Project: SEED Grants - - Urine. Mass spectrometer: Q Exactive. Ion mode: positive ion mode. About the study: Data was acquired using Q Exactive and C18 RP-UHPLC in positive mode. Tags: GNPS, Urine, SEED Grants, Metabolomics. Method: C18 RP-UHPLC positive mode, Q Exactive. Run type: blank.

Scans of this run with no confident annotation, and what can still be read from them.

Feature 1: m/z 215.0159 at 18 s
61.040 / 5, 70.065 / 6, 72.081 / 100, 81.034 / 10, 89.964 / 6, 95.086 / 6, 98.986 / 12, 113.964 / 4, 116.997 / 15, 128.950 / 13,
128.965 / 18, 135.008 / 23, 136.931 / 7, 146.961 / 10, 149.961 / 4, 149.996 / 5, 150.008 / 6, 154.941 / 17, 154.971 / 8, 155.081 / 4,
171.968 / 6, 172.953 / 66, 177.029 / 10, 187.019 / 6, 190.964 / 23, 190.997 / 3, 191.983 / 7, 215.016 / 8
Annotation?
Best ion formula, uncertain: C6H8NaO7+. The call may need more than this one scan. Some main peaks are unassigned, so the spectrum may be mixed.

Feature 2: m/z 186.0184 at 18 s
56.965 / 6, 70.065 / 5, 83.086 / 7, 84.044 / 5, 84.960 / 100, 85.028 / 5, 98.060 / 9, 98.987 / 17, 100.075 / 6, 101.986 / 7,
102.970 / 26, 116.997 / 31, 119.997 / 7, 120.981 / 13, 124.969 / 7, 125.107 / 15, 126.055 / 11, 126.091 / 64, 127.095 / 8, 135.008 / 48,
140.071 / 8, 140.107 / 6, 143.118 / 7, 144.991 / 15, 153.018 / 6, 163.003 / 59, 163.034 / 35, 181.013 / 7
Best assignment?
No confident formula. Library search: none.

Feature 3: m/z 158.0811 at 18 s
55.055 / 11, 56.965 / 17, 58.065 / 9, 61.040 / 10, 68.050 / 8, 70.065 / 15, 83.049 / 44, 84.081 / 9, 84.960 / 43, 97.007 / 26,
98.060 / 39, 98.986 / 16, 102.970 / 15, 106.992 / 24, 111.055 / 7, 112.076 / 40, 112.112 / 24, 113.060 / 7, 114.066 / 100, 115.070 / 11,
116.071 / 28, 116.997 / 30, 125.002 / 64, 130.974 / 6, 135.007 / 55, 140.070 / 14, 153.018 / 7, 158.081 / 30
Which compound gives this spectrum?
Likely formula C7H11NO3 ([M+H]+, ion C7H12NO3+).

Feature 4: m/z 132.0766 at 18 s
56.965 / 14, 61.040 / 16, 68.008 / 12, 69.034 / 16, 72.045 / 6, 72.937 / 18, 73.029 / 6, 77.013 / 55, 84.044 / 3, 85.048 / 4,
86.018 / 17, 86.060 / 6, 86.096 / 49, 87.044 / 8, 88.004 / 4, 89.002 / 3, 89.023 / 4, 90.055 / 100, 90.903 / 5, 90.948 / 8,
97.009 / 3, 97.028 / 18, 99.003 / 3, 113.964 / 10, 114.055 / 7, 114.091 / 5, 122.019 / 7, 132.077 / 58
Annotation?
Composition C4H10N3O2+; not identified further. This scan alone may not settle the call.

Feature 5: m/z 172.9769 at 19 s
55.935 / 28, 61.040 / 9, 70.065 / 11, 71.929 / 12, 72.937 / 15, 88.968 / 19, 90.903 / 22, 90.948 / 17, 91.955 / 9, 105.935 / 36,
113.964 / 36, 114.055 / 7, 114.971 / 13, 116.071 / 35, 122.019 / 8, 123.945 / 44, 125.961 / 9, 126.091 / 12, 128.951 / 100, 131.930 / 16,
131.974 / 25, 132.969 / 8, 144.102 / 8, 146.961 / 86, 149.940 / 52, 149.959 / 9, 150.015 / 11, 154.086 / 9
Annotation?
Likely inorganic or metal-containing ion. (p = 0.80)

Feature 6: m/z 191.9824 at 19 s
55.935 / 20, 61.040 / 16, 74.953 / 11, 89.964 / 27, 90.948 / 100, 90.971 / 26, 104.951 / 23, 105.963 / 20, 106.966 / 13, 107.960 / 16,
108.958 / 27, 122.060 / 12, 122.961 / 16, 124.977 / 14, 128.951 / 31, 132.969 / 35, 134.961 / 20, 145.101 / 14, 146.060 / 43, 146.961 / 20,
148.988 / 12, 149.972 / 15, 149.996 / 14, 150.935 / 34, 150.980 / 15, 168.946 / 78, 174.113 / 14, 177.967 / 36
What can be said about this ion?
Likely inorganic or metal-containing ion. (p = 0.80)

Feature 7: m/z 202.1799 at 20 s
62.060 / 16 <C2H8NO+>, 70.065 / 2, 71.061 / 1, 81.070 / 1, 84.080 / 2, 85.065 / 3 <C5H9O+>, 95.049 / 2, 100.076 / 3 <C5H10NO+>, 102.091 / 50 <C5H12NO+>, 103.094 / 1,
114.128 / 3 <C7H16N+ (loss of C4H8O2)>, 116.975 / 7, 123.117 / 3 <C9H15+ (loss of C2H9NO2)>, 132.969 / 25, 134.985 / 3, 146.118 / 2, 150.980 / 13, 160.076 / 3, 160.964 / 7, 161.039 / 2,
178.975 / 9, 184.133 / 2, 202.180 / 100 <C11H24NO2+ precursor>
What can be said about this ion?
Tentatively 4-Hydroxy-1-(2-hydroxyethyl)-2,2,6,6-tetramethylpiperidine, CC1(C)CC(O)CC(C)(C)N1CCO (C11H23NO2, [M+H]+). (p = 0.58).
Ranked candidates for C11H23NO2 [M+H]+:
0.58 4-Hydroxy-1-(2-hydroxyethyl)-2,2,6,6-tetramethylpiperidine, CC1(C)CC(O)CC(C)(C)N1CCO
0.07 1-hydroxy-2,2,6-trimethyl-6-propylpiperidin-4-ol, CCCC1(C)CC(O)CC(C)(C)N1O
0.06 1-(2-hydroxyethyl)-2,2,5,5-tetramethylpiperidin-4-ol, CC1(C)CN(CCO)C(C)(C)CC1O
0.03 2,2-diethyl-1-hydroxy-6,6-dimethylpiperidin-4-ol, CCC1(CC)CC(O)CC(C)(C)N1O
0.26 other

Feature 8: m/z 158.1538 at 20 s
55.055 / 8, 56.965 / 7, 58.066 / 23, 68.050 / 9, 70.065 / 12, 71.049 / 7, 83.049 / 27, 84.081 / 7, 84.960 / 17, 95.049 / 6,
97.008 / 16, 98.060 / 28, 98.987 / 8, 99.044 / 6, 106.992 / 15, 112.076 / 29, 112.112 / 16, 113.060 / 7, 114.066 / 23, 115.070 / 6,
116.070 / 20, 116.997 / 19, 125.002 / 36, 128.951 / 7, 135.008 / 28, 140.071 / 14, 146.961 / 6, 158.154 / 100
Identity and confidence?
Best ion formula, uncertain: C9H20NO+. Some main peaks are unassigned, so the spectrum may be mixed.

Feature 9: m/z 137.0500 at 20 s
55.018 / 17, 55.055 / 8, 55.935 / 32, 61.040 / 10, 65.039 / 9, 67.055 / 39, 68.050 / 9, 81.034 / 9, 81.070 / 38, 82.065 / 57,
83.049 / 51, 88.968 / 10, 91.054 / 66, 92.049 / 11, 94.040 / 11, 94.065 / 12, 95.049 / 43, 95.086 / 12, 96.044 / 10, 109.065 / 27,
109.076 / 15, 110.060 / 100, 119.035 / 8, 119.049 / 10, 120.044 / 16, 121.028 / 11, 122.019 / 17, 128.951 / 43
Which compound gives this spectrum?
Low-mass fragments fit 55.055 C4H7+. No confident formula. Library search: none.

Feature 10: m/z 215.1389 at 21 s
61.040 / 2, 72.081 / 100 <C4H10N+>, 81.034 / 10 <C5H5O+>, 95.049 / 2, 95.085 / 5 <C7H11+>, 98.987 / 2, 116.997 / 6, 128.951 / 4, 133.101 / 3, 135.008 / 9,
136.076 / 5 <C8H10NO+ (loss of C2H9NO2)>, 144.013 / 2, 144.997 / 4, 149.996 / 2, 151.076 / 2, 154.941 / 2, 154.971 / 3, 155.070 / 5 <C8H11O3+ (loss of C2H8N2)>, 161.039 / 21, 172.954 / 9,
174.103 / 7, 177.030 / 5, 187.019 / 10, 190.964 / 2, 191.983 / 6, 193.002 / 2, 196.097 / 2, 215.139 / 13 <C10H19N2O3+ precursor>
Best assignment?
Likely formula C10H18N2O3 ([M+H]+, ion C10H19N2O3+). (p = 0.78)

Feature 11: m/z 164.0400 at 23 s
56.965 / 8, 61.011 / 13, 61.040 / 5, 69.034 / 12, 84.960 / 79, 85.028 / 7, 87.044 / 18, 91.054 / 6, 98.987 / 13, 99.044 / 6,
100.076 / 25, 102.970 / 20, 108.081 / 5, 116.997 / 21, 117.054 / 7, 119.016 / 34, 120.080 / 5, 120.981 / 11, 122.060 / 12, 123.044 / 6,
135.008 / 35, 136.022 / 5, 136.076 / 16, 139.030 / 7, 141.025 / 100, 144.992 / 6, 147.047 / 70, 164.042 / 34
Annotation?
Low-mass fragments fit 91.054 C7H7+. No confident formula. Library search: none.

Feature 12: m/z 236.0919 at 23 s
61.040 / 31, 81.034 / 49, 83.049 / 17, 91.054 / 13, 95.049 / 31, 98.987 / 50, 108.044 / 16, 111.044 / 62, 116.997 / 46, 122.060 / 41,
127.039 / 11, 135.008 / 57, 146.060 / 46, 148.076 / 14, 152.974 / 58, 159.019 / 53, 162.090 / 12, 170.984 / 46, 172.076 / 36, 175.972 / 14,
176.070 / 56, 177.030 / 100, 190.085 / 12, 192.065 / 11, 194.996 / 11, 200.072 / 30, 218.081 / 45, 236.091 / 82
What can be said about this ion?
Likely calcium adduct ion: CaC6H18N3O4+. (p = 0.68)

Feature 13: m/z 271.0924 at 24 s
57.034 / 3, 61.040 / 7, 70.065 / 6 <C4H8N+>, 79.081 / 4, 81.070 / 3, 83.022 / 5, 85.029 / 6 <C4H5O2+>, 86.096 / 7 <C5H12N+>, 89.046 / 4, 91.916 / 4,
93.070 / 5 <C7H9+>, 95.085 / 9 <C7H11+>, 115.039 / 4 <C5H7O3+>, 127.039 / 4 <C6H7O3+>, 130.050 / 5 <C5H8NO3+>, 139.050 / 88 <C6H7N2O2+>, 140.034 / 29 <C6H6NO3+>, 182.097 / 7, 211.108 / 100, 219.018 / 10
What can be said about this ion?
Likely formula C11H14N2O6 ([M+H]+, ion C11H15N2O6+). This scan alone may not settle the call. (p = 0.74).
Ranked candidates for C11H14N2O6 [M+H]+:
0.11 1 Beta-ribofuranosylpyridin-4-one 3-carboxamide, NC(=O)c1cn(C2OC(CO)C(O)C2O)ccc1=O
0.05 NC(=O)c1cccn(C2OC(CO)C(O)C2O)c1=O
0.84 other

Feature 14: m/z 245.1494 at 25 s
61.040 / 18, 70.065 / 3, 81.034 / 7 <C5H5O+>, 84.960 / 15, 86.060 / 13 <C4H8NO+>, 86.097 / 62 <C5H12N+>, 98.987 / 7, 101.986 / 2, 102.970 / 2, 116.997 / 7,
120.081 / 3, 132.066 / 100 <C5H10NO3+>, 135.007 / 8, 144.992 / 19, 149.096 / 3, 163.003 / 61, 167.106 / 2, 181.013 / 4, 185.949 / 7, 203.915 / 12,
205.025 / 3, 209.057 / 2, 245.150 / 8 <C11H21N2O4+ precursor>
What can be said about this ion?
[M+H]+ of C11H20N2O4; a weak lead is CC(C)CC(N)C(=O)N1CC(O)CC1C(=O)O or something close to it. This scan alone may not settle the call. (p = 0.65).
Ranked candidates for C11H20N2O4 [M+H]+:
0.65 CC(C)CC(N)C(=O)N1CC(O)CC1C(=O)O
0.11 isoleucyl-hydroxyproline, CCC(C)C(N)C(=O)N1CC(O)CC1C(=O)O
0.24 other

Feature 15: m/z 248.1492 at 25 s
50.061 / 2, 61.040 / 45, 81.033 / 3, 83.049 / 3, 84.044 / 47 <C4H6NO+>, 84.960 / 5, 91.054 / 100 <C7H7+>, 92.058 / 5, 95.049 / 3, 98.096 / 6 <C6H12N+>,
105.070 / 4, 111.044 / 4, 118.086 / 3, 122.060 / 3, 129.066 / 70, 130.050 / 13 <C5H8NO3+>, 136.076 / 22 <C8H10NO+>, 147.025 / 3, 148.113 / 3, 151.076 / 6 <C9H11O2+ (loss of C2H11NO3)>,
163.004 / 3, 205.912 / 11, 230.138 / 31 <C11H20NO4+ (loss of H2O)>, 248.148 / 13 <C11H22NO5+ precursor>
Identity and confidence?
Tentatively the lipid CAR 4:0;O (C11H21NO5, [M+H]+). This scan alone may not settle the call. (p = 0.67)

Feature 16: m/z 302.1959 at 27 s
61.040 / 3, 67.054 / 2, 77.930 / 2, 83.086 / 3, 84.081 / 4 <C5H10N+ tetrahydropyridinium (piperidine type)>, 85.065 / 3, 103.103 / 3, 127.039 / 10 <C6H7O3+>, 145.049 / 23 <C6H9O4+>, 162.076 / 26 <C6H12NO4+>,
163.011 / 3, 202.107 / 78 <C9H16NO4+>, 203.110 / 4, 217.049 / 4, 302.195 / 100 <C15H28NO5+ precursor>
What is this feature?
[M+H]+ of C15H27NO5, probably CC1(C)CC(O)CC(C)(C)N1CCOC(=O)CCC(=O)O. (p = 0.71).
Ranked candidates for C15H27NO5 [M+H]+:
0.71 CC1(C)CC(O)CC(C)(C)N1CCOC(=O)CCC(=O)O
0.29 other

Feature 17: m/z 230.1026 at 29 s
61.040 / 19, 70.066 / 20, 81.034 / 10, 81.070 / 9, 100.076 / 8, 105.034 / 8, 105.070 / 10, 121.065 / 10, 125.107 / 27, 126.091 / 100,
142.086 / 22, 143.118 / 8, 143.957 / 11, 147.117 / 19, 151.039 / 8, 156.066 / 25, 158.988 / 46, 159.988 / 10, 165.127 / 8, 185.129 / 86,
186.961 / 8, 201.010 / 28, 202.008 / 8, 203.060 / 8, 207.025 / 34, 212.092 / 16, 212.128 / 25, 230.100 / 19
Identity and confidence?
Precursor loses H2O to 212.092. Low-mass fragments fit 156.066 C7H10NO3+, 142.086 C7H12NO2+, 126.091 C7H12NO+, 125.107 C7H13N2+, 121.065 C8H9O+, 100.076 C5H10NO+, 81.070 C6H9+, 81.034 C5H5O+, 70.066 C4H8N+. Commonly read as 70.066 (proline immonium), though other structures fit. No confident formula. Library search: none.

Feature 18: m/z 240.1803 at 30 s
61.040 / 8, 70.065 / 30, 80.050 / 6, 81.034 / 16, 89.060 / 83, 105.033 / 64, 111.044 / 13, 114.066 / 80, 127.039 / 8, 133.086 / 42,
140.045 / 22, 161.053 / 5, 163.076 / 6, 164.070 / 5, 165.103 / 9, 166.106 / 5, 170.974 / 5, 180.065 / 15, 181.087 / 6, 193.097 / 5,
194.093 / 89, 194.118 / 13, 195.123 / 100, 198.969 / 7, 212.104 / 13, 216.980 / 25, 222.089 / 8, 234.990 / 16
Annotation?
Composition C10H26NO5+; not identified further. This scan alone may not settle the call.

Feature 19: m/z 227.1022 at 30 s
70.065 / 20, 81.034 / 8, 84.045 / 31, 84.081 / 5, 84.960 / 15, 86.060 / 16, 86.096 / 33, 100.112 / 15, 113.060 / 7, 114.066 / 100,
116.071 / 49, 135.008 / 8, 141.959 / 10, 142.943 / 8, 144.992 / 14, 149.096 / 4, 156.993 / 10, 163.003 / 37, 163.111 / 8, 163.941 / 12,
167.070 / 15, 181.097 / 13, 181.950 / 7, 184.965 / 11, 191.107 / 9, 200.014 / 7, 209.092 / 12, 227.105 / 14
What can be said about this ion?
Likely formula C10H14N2O4 ([M+H]+, ion C10H15N2O4+).
